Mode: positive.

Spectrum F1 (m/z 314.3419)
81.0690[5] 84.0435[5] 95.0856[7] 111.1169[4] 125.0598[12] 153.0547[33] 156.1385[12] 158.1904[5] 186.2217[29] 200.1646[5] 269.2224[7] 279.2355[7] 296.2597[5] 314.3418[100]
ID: Best ion formula, uncertain: C20H44NO+. A better scan would help confirm this. It comes off at 561 s.

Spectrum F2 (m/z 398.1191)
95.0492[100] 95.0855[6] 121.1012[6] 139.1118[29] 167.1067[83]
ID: Small ions: 167.1067 C10H15O2+, 139.1118 C9H15O+, 95.0855 C7H11+, 95.0492 C6H7O+. Tentative formulas, best first: C16H20N3O9+ (score 0.38, explains 94%); C12H26NNaO10P+ (score 0.10, explains 98%). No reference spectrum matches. It comes off at 556 s.

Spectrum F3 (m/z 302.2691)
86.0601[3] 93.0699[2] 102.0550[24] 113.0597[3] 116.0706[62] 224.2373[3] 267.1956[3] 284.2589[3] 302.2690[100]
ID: Likely CCCCCCCCCCCCCNC(C(=O)O)C(C)O or a close isomer (C17H35NO3, [M+H]+). It comes off at 559 s.
Peak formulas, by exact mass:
  302.2690 precursor
  284.2589 C17H34NO2+
  224.2373 C15H30N+
  116.0706 C5H10NO2+
  113.0597 C6H9O2+
  102.0550 C4H8NO2+
  86.0601 C4H8NO+

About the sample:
Source given for the study: environmental samples
Acquired on: Q Exactive
Study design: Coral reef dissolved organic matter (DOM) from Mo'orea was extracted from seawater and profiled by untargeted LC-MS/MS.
Material: seawater DOM (PPL extract)
Method: Q Exactive LC-MS/MS, PPL extract
Setting: coral reef, Mo'orea
Title: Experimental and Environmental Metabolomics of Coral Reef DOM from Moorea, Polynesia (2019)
